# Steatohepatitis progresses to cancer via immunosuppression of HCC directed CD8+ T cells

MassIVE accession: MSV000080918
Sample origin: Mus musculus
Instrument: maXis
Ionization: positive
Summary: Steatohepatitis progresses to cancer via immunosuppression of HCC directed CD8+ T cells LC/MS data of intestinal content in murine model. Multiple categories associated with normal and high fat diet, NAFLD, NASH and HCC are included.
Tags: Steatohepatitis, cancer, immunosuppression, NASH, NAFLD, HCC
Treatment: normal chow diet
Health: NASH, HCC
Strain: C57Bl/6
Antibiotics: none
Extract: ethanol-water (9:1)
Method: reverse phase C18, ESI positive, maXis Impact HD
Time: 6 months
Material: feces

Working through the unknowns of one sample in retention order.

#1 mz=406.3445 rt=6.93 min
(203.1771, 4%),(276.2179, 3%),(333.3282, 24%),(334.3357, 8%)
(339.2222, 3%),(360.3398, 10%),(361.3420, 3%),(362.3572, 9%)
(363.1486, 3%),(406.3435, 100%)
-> Ion C24H44N3O2+, likely [M+H]+ of C24H43N3O2; structure open. A better scan would help confirm this.
Peak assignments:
- m/z 406.3435 C24H44N3O2+ (precursor)
- m/z 360.3398 C23H42N3+
- m/z 333.3282 C22H41N2+

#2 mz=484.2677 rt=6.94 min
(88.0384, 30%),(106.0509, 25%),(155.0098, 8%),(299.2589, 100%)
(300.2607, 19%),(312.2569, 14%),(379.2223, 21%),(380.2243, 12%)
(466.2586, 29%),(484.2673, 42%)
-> A weak lead: LPS 15:0, C21H42NO9P, [M+H]+.
Peak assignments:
- m/z 484.2673 C21H43NO9P+ (precursor)
- m/z 466.2586 C21H41NO8P+
- m/z 379.2223 C18H36O6P+
- m/z 299.2589 C18H35O3+
- m/z 155.0098 C3H8O5P+
- m/z 106.0509 C3H8NO3+
- m/z 88.0384 C3H6NO2+

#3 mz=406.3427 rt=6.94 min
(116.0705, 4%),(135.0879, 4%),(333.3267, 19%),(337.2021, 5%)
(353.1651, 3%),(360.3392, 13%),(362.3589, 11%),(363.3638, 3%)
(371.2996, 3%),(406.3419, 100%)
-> Tentative composition C24H44N3O2+.

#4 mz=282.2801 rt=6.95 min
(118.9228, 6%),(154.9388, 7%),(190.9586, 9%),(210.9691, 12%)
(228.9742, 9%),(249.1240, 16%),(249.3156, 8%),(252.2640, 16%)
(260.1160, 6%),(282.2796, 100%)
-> Ion formula C18H36NO+; adduct and structure open. A better scan would help confirm this.

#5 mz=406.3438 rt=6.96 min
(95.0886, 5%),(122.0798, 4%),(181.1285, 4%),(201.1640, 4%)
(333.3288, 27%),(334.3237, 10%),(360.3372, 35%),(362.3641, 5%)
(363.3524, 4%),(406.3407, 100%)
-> Ion C24H44N3O2+, likely [M+H]+ of C24H43N3O2; structure open. A better scan would help confirm this.
Peak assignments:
- m/z 406.3407 C24H44N3O2+ (precursor)
- m/z 360.3372 C23H42N3+
- m/z 334.3237 C21H40N3+
- m/z 333.3288 C22H41N2+
- m/z 201.1640 C15H21+

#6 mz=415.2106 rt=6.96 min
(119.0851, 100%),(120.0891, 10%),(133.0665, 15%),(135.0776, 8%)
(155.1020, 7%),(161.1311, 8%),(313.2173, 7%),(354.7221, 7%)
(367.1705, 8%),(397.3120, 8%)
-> Ion C24H31O6+, likely [M+H]+ of C24H30O6; structure open.
Peak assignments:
- m/z 313.2173 C21H29O2+
- m/z 161.1311 C12H17+
- m/z 119.0851 C9H11+

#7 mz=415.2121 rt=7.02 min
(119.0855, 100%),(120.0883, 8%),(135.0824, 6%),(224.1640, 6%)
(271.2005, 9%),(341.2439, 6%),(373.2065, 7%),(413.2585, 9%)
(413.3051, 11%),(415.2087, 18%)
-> Ion C24H31O6+, likely [M+H]+ of C24H30O6; structure open.
Peak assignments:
- m/z 415.2087 C24H31O6+ (precursor)
- m/z 119.0855 C9H11+

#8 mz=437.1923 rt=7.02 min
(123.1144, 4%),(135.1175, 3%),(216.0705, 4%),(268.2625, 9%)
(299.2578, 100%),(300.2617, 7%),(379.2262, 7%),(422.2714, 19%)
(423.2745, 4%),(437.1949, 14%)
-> Tentative composition C24H30NaO6+. Another ion of the same compound would help confirm this. Much of the strong signal is not assigned to this ion.

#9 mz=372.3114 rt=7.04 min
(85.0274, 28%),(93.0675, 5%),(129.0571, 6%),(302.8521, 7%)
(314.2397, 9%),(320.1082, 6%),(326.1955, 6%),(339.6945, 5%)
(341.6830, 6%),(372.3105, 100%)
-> Ion formula C21H42NO4+; adduct and structure open. A better scan would help confirm this.

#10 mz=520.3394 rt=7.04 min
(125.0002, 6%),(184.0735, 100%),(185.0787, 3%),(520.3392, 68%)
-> Ion C26H51NO7P+, likely [M+H]+ of C26H50NO7P; structure open. Class: Glycerophospholipids.
Peak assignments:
- m/z 184.0735 C5H15NO4P+
- m/z 125.0002 C2H6O4P+

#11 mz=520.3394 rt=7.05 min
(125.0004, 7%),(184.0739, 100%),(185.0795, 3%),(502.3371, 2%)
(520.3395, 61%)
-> Probably LPC 18:2, C26H50NO7P, as [M+H]+.
Peak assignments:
- m/z 520.3395 C26H51NO7P+ (precursor)
- m/z 125.0004 C2H6O4P+

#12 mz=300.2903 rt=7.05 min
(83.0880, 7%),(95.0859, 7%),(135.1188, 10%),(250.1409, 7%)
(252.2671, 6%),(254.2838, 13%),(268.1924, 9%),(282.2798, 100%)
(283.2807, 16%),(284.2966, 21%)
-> Ion C18H38NO2+, likely [M+H]+ of C18H37NO2; structure open.
Peak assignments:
- m/z 282.2798 C18H36NO+
- m/z 254.2838 C17H36N+
- m/z 252.2671 C17H34N+
- m/z 95.0859 C7H11+

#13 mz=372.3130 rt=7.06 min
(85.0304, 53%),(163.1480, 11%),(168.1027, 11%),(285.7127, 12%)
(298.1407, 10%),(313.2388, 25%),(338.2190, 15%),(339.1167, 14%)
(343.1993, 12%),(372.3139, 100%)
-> Ion formula C21H42NO4+; adduct and structure open. A better scan would help confirm this.

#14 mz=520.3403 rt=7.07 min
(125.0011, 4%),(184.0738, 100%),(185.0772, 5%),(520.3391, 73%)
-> Probably LPC 18:2, C26H50NO7P, as [M+H]+.
Peak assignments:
- m/z 520.3391 C26H51NO7P+ (precursor)
- m/z 125.0011 C2H6O4P+

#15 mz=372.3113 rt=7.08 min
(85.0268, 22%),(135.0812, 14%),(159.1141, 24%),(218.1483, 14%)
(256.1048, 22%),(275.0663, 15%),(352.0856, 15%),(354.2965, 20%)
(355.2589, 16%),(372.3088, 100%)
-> Tentative composition C21H42NO4+. Much of the strong signal is not assigned to this ion.

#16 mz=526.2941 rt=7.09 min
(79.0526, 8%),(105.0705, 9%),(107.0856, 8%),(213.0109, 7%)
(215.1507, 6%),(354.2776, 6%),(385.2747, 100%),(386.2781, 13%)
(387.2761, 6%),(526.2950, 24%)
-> Tentative composition C27H45NO7P+. Class: Glycerophospholipids.
Peak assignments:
- m/z 526.2950 C27H45NO7P+ (precursor)
- m/z 385.2747 C25H37O3+
- m/z 107.0856 C8H11+
- m/z 105.0705 C8H9+
- m/z 79.0526 C6H7+

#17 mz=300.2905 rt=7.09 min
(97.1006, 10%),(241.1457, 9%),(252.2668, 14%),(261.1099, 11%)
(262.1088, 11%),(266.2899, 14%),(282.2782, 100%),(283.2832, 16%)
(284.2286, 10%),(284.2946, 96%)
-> Ion C18H38NO2+, likely [M+H]+ of C18H37NO2; structure open.

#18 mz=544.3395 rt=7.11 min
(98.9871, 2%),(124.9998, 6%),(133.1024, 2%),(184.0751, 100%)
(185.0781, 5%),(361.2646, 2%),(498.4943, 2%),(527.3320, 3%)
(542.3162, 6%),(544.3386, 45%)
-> A weak lead: LPC 20:4, C28H50NO7P, [M+H]+.
Peak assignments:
- m/z 544.3386 C28H51NO7P+ (precursor)
- m/z 124.9998 C2H6O4P+

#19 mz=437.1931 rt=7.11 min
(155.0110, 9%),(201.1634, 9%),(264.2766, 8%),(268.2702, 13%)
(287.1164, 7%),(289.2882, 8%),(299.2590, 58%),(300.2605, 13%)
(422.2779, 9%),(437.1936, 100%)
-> Tentative composition C24H30NaO6+. Another ion of the same compound would help confirm this.

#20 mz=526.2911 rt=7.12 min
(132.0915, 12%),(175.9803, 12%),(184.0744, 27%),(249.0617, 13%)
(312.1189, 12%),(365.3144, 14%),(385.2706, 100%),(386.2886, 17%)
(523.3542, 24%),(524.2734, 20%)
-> Ion formula C27H45NO7P+; adduct and structure open. A better scan would help confirm this.

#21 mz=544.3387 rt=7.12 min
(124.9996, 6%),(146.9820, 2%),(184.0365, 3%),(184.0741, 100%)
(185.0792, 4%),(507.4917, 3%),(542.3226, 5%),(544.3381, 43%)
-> A weak lead: LPC 20:4, C28H50NO7P, [M+H]+.
Peak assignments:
- m/z 544.3381 C28H51NO7P+ (precursor)
- m/z 124.9996 C2H6O4P+

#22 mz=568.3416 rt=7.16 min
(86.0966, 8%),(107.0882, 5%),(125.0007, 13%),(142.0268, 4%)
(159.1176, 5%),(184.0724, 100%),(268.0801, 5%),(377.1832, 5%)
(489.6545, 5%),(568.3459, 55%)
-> A weak lead: LPC 22:6, C30H50NO7P, [M+H]+.
Peak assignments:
- m/z 568.3459 C30H51NO7P+ (precursor)
- m/z 184.0724 C5H15NO4P+
- m/z 159.1176 C12H15+
- m/z 142.0268 C2H9NO4P+
- m/z 125.0007 C2H6O4P+
- m/z 86.0966 C5H12N+

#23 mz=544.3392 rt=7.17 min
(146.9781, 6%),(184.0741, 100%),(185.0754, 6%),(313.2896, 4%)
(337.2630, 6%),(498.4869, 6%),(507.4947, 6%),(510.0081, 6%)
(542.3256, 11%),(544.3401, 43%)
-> Tentative composition C28H51NO7P+. Class: Glycerophospholipids.

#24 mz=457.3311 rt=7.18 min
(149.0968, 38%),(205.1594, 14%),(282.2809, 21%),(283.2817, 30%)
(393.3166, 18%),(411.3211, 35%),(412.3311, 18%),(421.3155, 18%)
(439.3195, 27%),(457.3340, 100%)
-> Ion C29H45O4+, likely [M+H]+ of C29H44O4; structure open.
Peak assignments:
- m/z 457.3340 C29H45O4+ (precursor)
- m/z 439.3195 C29H43O3+
- m/z 411.3211 C28H43O2+
- m/z 393.3166 C28H41O+
- m/z 205.1594 C14H21O+
- m/z 149.0968 C10H13O+

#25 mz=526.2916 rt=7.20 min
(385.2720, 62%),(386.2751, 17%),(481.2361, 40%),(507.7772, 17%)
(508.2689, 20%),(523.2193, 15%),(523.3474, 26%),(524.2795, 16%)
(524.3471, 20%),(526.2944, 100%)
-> Ion formula C27H45NO7P+; adduct and structure open. A better scan would help confirm this.

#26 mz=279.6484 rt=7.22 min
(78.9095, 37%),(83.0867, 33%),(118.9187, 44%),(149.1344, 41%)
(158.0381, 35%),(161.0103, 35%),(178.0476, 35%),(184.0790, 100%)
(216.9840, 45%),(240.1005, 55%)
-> Unassigned.

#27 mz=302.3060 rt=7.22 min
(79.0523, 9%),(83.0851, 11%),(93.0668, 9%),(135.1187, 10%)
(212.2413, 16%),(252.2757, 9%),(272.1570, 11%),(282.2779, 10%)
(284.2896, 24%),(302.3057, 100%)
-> Tentative composition C18H40NO2+.

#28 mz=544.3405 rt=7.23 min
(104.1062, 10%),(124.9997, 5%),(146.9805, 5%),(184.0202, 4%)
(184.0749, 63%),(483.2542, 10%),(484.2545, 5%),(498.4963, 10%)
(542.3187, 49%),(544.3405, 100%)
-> A weak lead: LPC 20:4, C28H50NO7P, [M+H]+.
Peak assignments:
- m/z 544.3405 C28H51NO7P+ (precursor)
- m/z 124.9997 C2H6O4P+
- m/z 104.1062 C5H14NO+

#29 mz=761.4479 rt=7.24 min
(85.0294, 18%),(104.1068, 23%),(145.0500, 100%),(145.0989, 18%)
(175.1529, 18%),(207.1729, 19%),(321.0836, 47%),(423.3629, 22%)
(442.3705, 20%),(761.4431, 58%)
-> Low-mass fragments fit 104.1068 C5H14NO+, 85.0294 C4H5O2+. Commonly read as 104.1068 (choline), though other structures fit.

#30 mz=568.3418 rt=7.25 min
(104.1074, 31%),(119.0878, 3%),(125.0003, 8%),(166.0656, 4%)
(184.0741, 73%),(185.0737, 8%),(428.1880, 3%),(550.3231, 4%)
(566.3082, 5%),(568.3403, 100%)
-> A weak lead: LPC 22:6, C30H50NO7P, [M+H]+.
Peak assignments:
- m/z 568.3403 C30H51NO7P+ (precursor)
- m/z 550.3231 C30H49NO6P+
- m/z 166.0656 C12H8N+
- m/z 125.0003 C2H6O4P+
- m/z 104.1074 C5H14NO+

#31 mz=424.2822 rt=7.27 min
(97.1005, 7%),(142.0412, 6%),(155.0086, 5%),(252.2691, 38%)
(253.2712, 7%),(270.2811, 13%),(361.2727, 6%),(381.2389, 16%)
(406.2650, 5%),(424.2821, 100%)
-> Tentative composition C20H43NO6P+. A better scan would help confirm this.
Peak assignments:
- m/z 424.2821 C20H43NO6P+ (precursor)
- m/z 381.2389 C18H38O6P+
- m/z 270.2811 C17H36NO+
- m/z 252.2691 C17H34N+
- m/z 155.0086 C3H8O5P+
- m/z 97.1005 C7H13+

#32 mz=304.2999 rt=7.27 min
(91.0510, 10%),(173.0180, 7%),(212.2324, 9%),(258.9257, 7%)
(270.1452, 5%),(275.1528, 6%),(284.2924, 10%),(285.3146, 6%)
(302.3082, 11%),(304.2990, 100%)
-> Ion formula C21H38N+; adduct and structure open. A better scan would help confirm this.

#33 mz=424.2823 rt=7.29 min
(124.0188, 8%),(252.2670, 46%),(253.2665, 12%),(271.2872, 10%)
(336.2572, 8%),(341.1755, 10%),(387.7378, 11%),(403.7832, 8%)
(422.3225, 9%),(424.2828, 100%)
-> Tentative composition C20H43NO6P+. A better scan would help confirm this.

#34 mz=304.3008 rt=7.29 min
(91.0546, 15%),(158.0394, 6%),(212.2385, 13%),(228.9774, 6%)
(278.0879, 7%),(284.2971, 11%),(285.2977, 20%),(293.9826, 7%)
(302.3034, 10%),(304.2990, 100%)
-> Ion formula C21H38N+; adduct and structure open. A better scan would help confirm this.
